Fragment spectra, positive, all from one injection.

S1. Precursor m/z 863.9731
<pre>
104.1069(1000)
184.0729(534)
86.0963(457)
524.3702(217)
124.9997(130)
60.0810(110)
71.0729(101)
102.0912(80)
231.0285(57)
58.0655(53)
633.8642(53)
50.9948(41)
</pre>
By mass alone: 104.1069 C5H14NO+, 102.0912 C5H12NO+, 86.0963 C5H12N+, 60.0810 C3H10N+, 58.0655 C3H8N+. Elutes at 8.2 min.

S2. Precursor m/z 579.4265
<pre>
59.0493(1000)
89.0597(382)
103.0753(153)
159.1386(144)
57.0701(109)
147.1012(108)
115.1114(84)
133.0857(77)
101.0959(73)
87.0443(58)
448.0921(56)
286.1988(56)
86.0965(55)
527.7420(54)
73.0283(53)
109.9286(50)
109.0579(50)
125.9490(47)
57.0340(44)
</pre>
Candidate ion formulas, none certain: C34H59O7+, score 0.22. By mass alone: 147.1012 C7H15O3+, 133.0857 C6H13O3+, 115.1114 C7H15O+, 103.0753 C5H11O2+, 101.0959 C6H13O+, 89.0597 C4H9O2+, 87.0443 C4H7O2+, 86.0965 C5H12N+, 73.0283 C3H5O2+, 59.0493 C3H7O+, 57.0701 C4H9+. Elutes at 8.2 min.

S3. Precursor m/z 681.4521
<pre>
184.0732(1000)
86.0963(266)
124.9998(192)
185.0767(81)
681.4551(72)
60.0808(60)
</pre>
Probably PC 26:1;O2, C34H67NO10P, as [M]+. What was isolated is the M+1 isotope of that ion. Elutes at 8.6 min.

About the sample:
Organism or sample type: Mus musculus
Mass spectrometer: Q Exactive
Material: blood serum
Extract: 70% methanol
Data set: BAAT knockout mouse metabolome
